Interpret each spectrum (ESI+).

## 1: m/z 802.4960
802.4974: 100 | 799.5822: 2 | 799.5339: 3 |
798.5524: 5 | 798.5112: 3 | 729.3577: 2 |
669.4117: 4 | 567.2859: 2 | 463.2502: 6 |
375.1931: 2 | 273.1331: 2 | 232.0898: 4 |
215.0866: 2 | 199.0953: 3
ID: No confident match or formula. It comes off at 846 s.

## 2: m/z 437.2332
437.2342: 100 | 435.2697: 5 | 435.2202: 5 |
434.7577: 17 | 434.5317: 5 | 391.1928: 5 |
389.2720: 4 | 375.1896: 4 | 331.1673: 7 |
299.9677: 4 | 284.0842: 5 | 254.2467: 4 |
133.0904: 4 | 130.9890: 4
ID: The ion is C18H38NaO10+. Another ion of the same compound would help confirm this. It comes off at 787 s.

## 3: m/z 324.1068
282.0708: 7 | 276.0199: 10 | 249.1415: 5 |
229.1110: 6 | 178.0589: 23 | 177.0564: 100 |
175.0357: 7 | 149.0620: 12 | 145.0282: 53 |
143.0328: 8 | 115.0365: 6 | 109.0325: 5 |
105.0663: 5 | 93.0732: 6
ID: Likely formula C15H17NO7 ([M+H]+, ion C15H18NO7+). A better scan would help confirm this. It comes off at 114 s.
Peak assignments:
  143.0328 C6H7O4+
  145.0282 C9H5O2+
Candidates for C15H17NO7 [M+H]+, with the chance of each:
  COc1cc(C=CC(=O)NC(CCC(=O)O)C(=O)O)ccc1O (0.42)
  something else (0.58)

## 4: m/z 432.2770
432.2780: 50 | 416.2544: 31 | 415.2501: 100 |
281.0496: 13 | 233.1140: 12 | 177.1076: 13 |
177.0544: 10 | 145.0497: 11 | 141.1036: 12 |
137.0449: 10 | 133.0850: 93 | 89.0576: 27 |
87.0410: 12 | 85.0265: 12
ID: [M+NH4]+ of C18H38O10, probably Nonaethylene glycol, OCCOCCOCCOCCOCCOCCOCCOCCOCCO. A better scan would help confirm this. It comes off at 118 s.
Peak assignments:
  133.0850 C6H13O3+
  137.0449 C4H9O5+
  145.0497 C6H9O4+
  177.0544 C10H9O3+
  415.2501 C18H39O10+
  432.2780 precursor
Candidates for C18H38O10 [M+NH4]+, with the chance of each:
  Nonaethylene glycol, OCCOCCOCCOCCOCCOCCOCCOCCOCCO (0.81)
  something else (0.19)

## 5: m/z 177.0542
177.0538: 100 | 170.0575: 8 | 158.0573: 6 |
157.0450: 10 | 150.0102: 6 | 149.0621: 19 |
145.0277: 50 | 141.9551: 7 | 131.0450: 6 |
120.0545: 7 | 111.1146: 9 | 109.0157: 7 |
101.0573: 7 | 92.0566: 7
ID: Likely formula C10H8O3 ([M+H]+, ion C10H9O3+). It comes off at 110 s.

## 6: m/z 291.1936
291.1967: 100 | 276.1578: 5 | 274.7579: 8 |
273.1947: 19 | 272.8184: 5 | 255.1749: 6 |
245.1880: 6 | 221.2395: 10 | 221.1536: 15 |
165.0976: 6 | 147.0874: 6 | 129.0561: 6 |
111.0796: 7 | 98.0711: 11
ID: Ion formula probably C18H27O3+. A better scan would help confirm this. It comes off at 389 s.

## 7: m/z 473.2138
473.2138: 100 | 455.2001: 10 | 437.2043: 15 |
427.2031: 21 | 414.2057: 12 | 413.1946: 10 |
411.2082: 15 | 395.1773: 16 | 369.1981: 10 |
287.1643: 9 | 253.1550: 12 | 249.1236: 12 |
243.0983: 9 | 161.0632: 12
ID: Ion formula probably C24H34NaO8+. It comes off at 281 s.

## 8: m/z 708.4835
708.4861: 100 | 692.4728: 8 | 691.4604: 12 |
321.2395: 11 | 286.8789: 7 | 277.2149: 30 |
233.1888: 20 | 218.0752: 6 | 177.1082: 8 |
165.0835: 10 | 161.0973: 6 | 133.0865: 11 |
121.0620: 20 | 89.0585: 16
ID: Likely formula C36H66O12 ([M+NH4]+, ion C36H70NO12+). A better scan would help confirm this. It comes off at 881 s.
Peak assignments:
  89.0585 C4H9O2+
  133.0865 C6H13O3+
  233.1888 C16H25O+
  277.2149 C18H29O2+
  321.2395 C20H33O3+
  691.4604 C36H67O12+
  708.4861 precursor
Candidates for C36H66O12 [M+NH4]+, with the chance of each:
  Octoxynol-11, CC(C)(C)CC(C)(C)c1ccc(OCCOCCOCCOCCOCCOCCOCCOCCOCCOCCOCCO)cc1 (0.25)
  CCCCCCCCc1ccc(OCCOCCOCCOCCOCCOCCOCCOCCOCCOCCOCCO)cc1 (0.24)
  something else (0.51)

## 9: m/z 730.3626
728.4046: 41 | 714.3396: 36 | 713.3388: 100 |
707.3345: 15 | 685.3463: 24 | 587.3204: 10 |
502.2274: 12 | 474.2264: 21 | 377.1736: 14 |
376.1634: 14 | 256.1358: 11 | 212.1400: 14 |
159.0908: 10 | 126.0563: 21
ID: Ion formula probably C37H48N9O7+. Another ion of the same compound would help confirm this. It comes off at 237 s.
Peak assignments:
  159.0908 C10H11N2+
  685.3463 C36H45N8O6+
  713.3388 C37H45N8O7+

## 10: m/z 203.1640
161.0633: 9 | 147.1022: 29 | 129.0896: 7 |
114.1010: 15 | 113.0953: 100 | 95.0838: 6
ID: Ion formula probably C11H23O3+. It comes off at 372 s.
Peak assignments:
  95.0838 C7H11+
  113.0953 C7H13O+
  129.0896 C7H13O2+
  147.1022 C7H15O3+

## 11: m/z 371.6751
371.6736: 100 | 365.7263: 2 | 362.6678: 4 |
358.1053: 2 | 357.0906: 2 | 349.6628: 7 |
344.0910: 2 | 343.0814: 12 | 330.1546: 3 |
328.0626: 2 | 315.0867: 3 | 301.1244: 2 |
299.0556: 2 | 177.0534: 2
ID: No annotation. It comes off at 268 s.

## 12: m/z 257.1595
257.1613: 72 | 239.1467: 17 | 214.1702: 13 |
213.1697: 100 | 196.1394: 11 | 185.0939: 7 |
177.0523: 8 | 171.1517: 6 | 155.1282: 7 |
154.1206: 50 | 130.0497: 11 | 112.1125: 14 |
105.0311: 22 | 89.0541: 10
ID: Likely formula C11H20N4O3 ([M+H]+, ion C11H21N4O3+). A better scan would help confirm this. It comes off at 82 s.
Peak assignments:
  112.1125 C7H14N+
  130.0497 C5H8NO3+
  155.1282 C7H15N4+
  213.1697 C10H21N4O+
  257.1613 precursor

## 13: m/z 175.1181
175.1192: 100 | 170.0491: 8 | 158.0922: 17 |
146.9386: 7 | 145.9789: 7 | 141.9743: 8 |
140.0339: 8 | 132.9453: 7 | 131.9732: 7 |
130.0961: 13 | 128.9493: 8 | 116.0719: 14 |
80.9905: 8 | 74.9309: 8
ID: Ion formula probably C6H15N4O2+. A better scan would help confirm this. It comes off at 900 s.

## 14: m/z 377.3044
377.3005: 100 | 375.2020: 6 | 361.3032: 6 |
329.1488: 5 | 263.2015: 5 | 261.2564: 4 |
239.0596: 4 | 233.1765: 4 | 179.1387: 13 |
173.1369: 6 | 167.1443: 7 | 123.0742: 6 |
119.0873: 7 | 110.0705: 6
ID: Ion formula probably C24H41O3+. A better scan would help confirm this. It comes off at 618 s.

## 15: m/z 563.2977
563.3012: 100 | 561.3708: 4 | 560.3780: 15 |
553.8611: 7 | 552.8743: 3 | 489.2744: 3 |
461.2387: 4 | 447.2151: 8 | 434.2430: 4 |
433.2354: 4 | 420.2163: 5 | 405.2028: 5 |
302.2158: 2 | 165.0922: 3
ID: Unknown. It comes off at 706 s.

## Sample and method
Sample origin: Citrus sinensis
MS platform: maXis 4G
Extract: ethanol (100%)
Material: leaf
Project: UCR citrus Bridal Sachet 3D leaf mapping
Tags: citrus, orange, HLB, greening, leaf
